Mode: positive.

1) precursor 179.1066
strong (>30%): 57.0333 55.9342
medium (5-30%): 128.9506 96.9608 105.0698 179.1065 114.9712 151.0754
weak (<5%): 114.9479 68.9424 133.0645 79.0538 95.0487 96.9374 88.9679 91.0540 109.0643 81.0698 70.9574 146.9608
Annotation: Likely formula C11H14O2 ([M+H]+, ion C11H15O2+). Much of the strong signal is not assigned to this ion. Retention 8.7 min.

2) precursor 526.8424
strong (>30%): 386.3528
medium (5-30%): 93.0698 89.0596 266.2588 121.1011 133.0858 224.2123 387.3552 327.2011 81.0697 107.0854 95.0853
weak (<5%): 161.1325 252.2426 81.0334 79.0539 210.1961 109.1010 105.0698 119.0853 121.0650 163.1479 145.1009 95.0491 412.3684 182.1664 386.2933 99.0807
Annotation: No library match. Formula: undetermined. Fragments with one fitting formula: 133.0858 C6H13O3+, 121.1011 C9H13+, 107.0854 C8H11+, 95.0853 C7H11+, 93.0698 C7H9+, 89.0596 C4H9O2+, 81.0697 C6H9+. Retention 8.7 min.

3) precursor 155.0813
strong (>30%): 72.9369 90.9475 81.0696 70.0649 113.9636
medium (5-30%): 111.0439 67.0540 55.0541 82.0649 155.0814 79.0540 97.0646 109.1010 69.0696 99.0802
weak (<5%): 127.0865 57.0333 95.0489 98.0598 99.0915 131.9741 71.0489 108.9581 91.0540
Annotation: Tentative composition C7H11N2O2+. Much of the strong signal is not assigned to this ion. Retention 8.7 min.

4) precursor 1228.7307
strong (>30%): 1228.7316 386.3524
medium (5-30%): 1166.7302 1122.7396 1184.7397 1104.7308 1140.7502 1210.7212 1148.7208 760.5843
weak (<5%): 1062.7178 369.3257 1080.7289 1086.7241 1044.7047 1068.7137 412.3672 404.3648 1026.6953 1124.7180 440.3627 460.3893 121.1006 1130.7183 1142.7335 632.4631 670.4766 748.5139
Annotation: Tentatively Niphimycin E, CNC(=N)NCCCC=CCCCC(C)CC(C)C1OC(=O)C(C)C(O)C=CC(C)C(O)CC(O)C(C)C(O)CCC(C)C(OC(=O)CC(=O)O)CC2(O)OC(CC(OC(=O)CC(=O)O)CC(O)CC(O)C(C)C(O)C=CC=CC1C)CC(O)C2O or a related isomer (C62H105N3O21, [M+H]+). Class: Carboxylic acids and derivatives. Retention 8.8 min.
Ranked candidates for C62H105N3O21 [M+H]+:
- 19-O-malonylniphimycin, CNC(=N)NCCCC=CCCCC(C)CC(C)C1OC(=O)C(C)C(O)C=CC(C)C(O)CC(O)C(C)C(O)CCC(C)C(O)CC2(O)OC(CC(OC(=O)CC(=O)O)CC(O)CC(O)C(C)C(O)C=CC=CC1C)CC(OC(=O)CC(=O)O)C2O 0.16
- Niphimycin D, CN=C(N)NCCCC=CCCCC(C)CC(C)C1OC(=O)C(C)C(O)C=CC(C)C(O)CC(O)C(C)C(O)CCC(C)C(O)CC2(O)OC(CC(O)CC(OC(=O)CC(=O)O)CC(O)C(C)C(O)C=CC=CC1C)CC(OC(=O)CC(=O)O)C2O 0.09
- Niphimycin E, CNC(=N)NCCCC=CCCCC(C)CC(C)C1OC(=O)C(C)C(O)C=CC(C)C(O)CC(O)C(C)C(O)CCC(C)C(OC(=O)CC(=O)O)CC2(O)OC(CC(OC(=O)CC(=O)O)CC(O)CC(O)C(C)C(O)C=CC=CC1C)CC(O)C2O 0.04
- CNC(=N)NCCCC=CCCCC(C)CC(C)C1OC(=O)C(C)C(O)C=CC(C)C(O)CC(O)C(C)C(O)CCC(C)C(O)CC2(O)OC(CC(OC(=O)CC(=O)O)CC(O)CC(O)C(C)C(O)C=CC=CC1C)CC(O)C2OC(=O)CC(=O)O 0.03
- other 0.68
Peak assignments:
- 121.1006 C9H13+
- 369.3257 C25H41N2+
- 386.3524 C25H44N3+
- 412.3672 C27H46N3+
- 440.3627 C28H46N3O+
- 460.3893 C28H50N3O2+
- 1062.7178 C58H100N3O14+
- 1080.7289 C58H102N3O15+
- 1104.7308 C60H102N3O15+
- 1122.7396 C60H104N3O16+
- 1124.7180 C59H102N3O17+
- 1130.7183 C59H104NO19+ (C3H2N2O2 lost)
- 1140.7502 C60H106N3O17+ (C2O4 lost)
- 1148.7208 C61H102N3O17+ (CH4O4 lost)
- 1166.7302 C61H104N3O18+ (CH2O3 lost)
- 1184.7397 C61H106N3O19+ (CO2 lost)
- 1210.7212 C62H104N3O20+ (H2O lost)
- 1228.7316 C62H106N3O21+ precursor

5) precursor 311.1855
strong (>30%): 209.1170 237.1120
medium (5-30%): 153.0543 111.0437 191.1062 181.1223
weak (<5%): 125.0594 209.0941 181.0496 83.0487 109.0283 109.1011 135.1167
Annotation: Likely formula C17H26O5 ([M+H]+, ion C17H27O5+). Retention 8.9 min.
Peak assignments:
- 111.0437 C6H7O2+
- 125.0594 C7H9O2+
- 153.0543 C8H9O3+
- 181.1223 C11H17O2+
- 191.1062 C12H15O2+
- 209.1170 C12H17O3+
- 237.1120 C13H17O4+ (C4H10O lost)

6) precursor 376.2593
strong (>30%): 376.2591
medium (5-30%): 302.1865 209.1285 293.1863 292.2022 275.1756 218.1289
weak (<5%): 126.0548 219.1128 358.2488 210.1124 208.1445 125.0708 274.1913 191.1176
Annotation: Likely CC(C)(C)C(=O)Nc1cc(NC(=O)C(C)(C)C)cc(NC(=O)C(C)(C)C)c1 (C21H33N3O3, [M+H]+). Class: Benzene and substituted derivatives. Retention 8.9 min.
Ranked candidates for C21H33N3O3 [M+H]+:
- CC(C)(C)C(=O)Nc1cc(NC(=O)C(C)(C)C)cc(NC(=O)C(C)(C)C)c1 0.70
- other 0.30
Peak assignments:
- 125.0708 C6H9N2O+
- 126.0548 C6H8NO2+
- 208.1445 C11H18N3O+
- 209.1285 C11H17N2O2+
- 210.1124 C11H16NO3+
- 218.1289 C12H16N3O+
- 219.1128 C12H15N2O2+
- 275.1756 C16H23N2O2+ (*c1cc(NC(=O)C(C)(C)C)cc(NC(=O)C(C)(C)C)c1)
- 292.2022 C16H26N3O2+ (*Nc1cc(NC(=O)C(C)(C)C)cc(NC(=O)C(C)(C)C)c1)
- 293.1863 C16H25N2O3+ (C5H9N lost)
- 302.1865 C17H24N3O2+ (C4H10O lost)
- 358.2488 C21H32N3O2+ (H2O lost)
- 376.2591 C21H34N3O3+ precursor

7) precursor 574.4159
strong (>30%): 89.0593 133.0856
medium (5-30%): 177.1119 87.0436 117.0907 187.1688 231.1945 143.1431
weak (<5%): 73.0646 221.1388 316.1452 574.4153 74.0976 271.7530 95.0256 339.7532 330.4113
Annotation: [M+NH4]+ of C27H56O11; best candidate, uncertain: CCCCCCCOCCOCCOCCOCCOCCOCCOCCOCCOCCOCCO. Class: Organooxygen compounds. Retention 8.9 min.
Ranked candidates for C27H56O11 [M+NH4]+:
- CCCCCCCOCCOCCOCCOCCOCCOCCOCCOCCOCCOCCO 0.52
- other 0.48
Peak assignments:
- 73.0646 C4H9O+
- 87.0436 C4H7O2+
- 89.0593 C4H9O2+
- 117.0907 C6H13O2+
- 133.0856 C6H13O3+
- 143.1431 C9H19O+
- 177.1119 C8H17O4+
- 187.1688 C11H23O2+
- 231.1945 C13H27O3+
- 574.4153 C27H60NO11+ precursor

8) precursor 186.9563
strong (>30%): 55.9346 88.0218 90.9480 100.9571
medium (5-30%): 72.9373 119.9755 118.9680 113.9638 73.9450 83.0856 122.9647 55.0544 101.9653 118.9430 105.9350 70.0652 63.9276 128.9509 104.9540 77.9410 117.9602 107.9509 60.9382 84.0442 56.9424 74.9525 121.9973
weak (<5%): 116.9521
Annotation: Reads as inorganic or metal-containing ion. Retention 8.9 min.

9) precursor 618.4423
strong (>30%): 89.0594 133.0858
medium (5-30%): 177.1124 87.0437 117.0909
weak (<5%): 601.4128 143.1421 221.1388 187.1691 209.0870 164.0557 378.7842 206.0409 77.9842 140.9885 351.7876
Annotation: Likely formula C29H60O12 ([M+NH4]+, ion C29H64NO12+). Class: Organooxygen compounds. Retention 8.9 min.
Ranked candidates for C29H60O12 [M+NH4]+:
- CC(CO)OCC(C)OCC(C)OCC(C)OCC(C)OCC(C)OCC(C)OCCOCCOCCOCCO (in silico) 0.10
- other 0.90
Peak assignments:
- 87.0437 C4H7O2+
- 89.0594 C4H9O2+
- 117.0909 C6H13O2+
- 133.0858 C6H13O3+
- 143.1421 C9H19O+
- 177.1124 C8H17O4+
- 601.4128 C29H61O12+ (NH3 lost)

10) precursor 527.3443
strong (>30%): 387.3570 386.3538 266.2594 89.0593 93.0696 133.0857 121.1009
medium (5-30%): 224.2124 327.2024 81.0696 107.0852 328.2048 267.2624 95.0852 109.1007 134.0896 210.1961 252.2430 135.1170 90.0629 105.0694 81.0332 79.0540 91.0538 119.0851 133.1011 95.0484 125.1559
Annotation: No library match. Formula: undetermined. Fragments with one fitting formula: 135.1170 C10H15+, 133.1011 C10H13+, 133.0857 C6H13O3+, 121.1009 C9H13+, 119.0851 C9H11+, 109.1007 C8H13+, 107.0852 C8H11+, 105.0694 C8H9+, 95.0852 C7H11+, 93.0696 C7H9+, 91.0538 C7H7+, 89.0593 C4H9O2+, 81.0696 C6H9+, 81.0332 C5H5O+, 79.0540 C6H7+. Retention 9.0 min.

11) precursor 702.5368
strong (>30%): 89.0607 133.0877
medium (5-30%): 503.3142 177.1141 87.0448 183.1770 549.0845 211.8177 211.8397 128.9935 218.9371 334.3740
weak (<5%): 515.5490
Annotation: Tentative composition C35H76NO12+. Retention 9.1 min.

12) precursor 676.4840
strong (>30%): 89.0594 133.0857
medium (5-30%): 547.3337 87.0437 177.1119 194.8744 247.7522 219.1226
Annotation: [M+NH4]+ of C32H66O13; best candidate, uncertain: CCCCCCCCOCCOCCOCCOCCOCCOCCOCCOCCOCCOCCOCCOCCO. Class: Organooxygen compounds. Retention 9.2 min.
Ranked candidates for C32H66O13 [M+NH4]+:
- CCCCCCCCOCCOCCOCCOCCOCCOCCOCCOCCOCCOCCOCCOCCO 0.69
- other 0.31
Peak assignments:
- 87.0437 C4H7O2+
- 89.0594 C4H9O2+
- 133.0857 C6H13O3+
- 177.1119 C8H17O4+
- 219.1226 C10H19O5+

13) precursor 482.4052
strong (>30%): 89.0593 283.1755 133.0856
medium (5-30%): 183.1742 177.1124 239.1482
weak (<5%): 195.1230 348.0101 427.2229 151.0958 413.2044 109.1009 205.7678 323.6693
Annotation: Likely formula C25H52O7 ([M+NH4]+, ion C25H56NO7+). Class: Organooxygen compounds. Retention 9.3 min.
Ranked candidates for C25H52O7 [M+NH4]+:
- CCCCCCCCCCCCCOCCOCCOCCOCCOCCOCCO 0.27
- CCCCCCCCCCCC(C)OCCOCCOCCOCCOCCOCCO (in silico) 0.08
- other 0.65
Peak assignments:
- 183.1742 C12H23O+
- 195.1230 C8H19O5+
- 239.1482 C10H23O6+
- 283.1755 C12H27O7+

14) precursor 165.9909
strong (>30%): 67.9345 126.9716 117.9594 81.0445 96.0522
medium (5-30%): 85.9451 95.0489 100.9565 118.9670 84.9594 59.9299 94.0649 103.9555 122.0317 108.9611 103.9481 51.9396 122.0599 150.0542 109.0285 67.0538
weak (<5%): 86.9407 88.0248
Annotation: Reads as inorganic or metal-containing ion. Retention 9.3 min.

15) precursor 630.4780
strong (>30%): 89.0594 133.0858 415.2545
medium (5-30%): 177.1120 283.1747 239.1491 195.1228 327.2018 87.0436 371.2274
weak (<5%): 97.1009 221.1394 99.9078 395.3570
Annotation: Likely formula C31H64O11 ([M+NH4]+, ion C31H68NO11+). Retention 9.4 min.
Ranked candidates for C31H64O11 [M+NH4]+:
- CCCCCCCCCCCOCCOCCOCCOCCOCCOCCOCCOCCOCCOCCO 0.35
- CCCCCC(CCCCC)OCCOCCOCCOCCOCCOCCOCCOCCOCCOCCO 0.07
- other 0.58
Peak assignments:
- 87.0436 C4H7O2+
- 89.0594 C4H9O2+
- 97.1009 C7H13+
- 133.0858 C6H13O3+
- 177.1120 C8H17O4+
- 195.1228 C8H19O5+
- 239.1491 C10H23O6+
- 283.1747 C12H27O7+
- 327.2018 C14H31O8+
- 371.2274 C16H35O9+
- 415.2545 C18H39O10+

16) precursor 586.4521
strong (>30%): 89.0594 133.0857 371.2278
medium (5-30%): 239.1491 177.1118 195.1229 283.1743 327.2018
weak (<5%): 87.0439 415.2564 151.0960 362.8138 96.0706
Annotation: Likely formula C29H60O10 ([M+NH4]+, ion C29H64NO10+). Retention 9.4 min.
Peak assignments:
- 89.0594 C4H9O2+
- 133.0857 C6H13O3+
- 177.1118 C8H17O4+
- 195.1229 C8H19O5+
- 239.1491 C10H23O6+
- 283.1743 C12H27O7+
- 327.2018 C14H31O8+
- 371.2278 C16H35O9+

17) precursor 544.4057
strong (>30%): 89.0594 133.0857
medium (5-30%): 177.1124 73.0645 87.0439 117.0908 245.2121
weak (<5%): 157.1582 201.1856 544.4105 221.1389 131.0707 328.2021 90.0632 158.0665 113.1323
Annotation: [M+NH4]+ of C26H54O10; best candidate, uncertain: CCCCCCCCOCCOCCOCCOCCOCCOCCOCCOCCOCCO. Retention 9.4 min.
Ranked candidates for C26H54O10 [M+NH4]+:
- CCCCCCCCOCCOCCOCCOCCOCCOCCOCCOCCOCCO 0.66
- CCCCC(CC)COCCOCCOCCOCCOCCOCCOCCOCCOCCO 0.04
- other 0.30
Peak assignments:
- 73.0645 C4H9O+
- 87.0439 C4H7O2+
- 89.0594 C4H9O2+
- 117.0908 C6H13O2+
- 133.0857 C6H13O3+
- 157.1582 C10H21O+
- 177.1124 C8H17O4+
- 544.4105 C26H58NO10+ precursor

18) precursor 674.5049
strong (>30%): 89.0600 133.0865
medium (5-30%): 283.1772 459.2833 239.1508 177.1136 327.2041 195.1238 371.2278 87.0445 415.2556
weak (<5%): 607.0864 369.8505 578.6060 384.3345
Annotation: Tentative composition C33H72NO12+. Retention 9.4 min.
Peak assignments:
- 87.0445 C4H7O2+
- 89.0600 C4H9O2+
- 133.0865 C6H13O3+
- 177.1136 C11H15NO+•
- 239.1508 C13H21NO3+•
- 283.1772 C15H25NO4+•
- 327.2041 C17H29NO5+•
- 371.2278 C16H35O9+

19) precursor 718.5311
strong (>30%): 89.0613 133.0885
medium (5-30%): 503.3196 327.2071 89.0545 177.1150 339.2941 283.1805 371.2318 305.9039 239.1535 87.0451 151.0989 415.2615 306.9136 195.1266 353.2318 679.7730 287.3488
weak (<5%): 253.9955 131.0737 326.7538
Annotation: Tentative composition C35H76NO13+. This scan alone may not settle the call. Much of the strong signal is not assigned to this ion. Retention 9.5 min.

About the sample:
Source: Amycolatopsis japonicum
Mass spectrometer: Orbitrap ID-X
Preparation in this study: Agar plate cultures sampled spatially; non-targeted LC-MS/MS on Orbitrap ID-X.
Genotype: EDDS gene deletion mutant
Setting: agar plate
Project: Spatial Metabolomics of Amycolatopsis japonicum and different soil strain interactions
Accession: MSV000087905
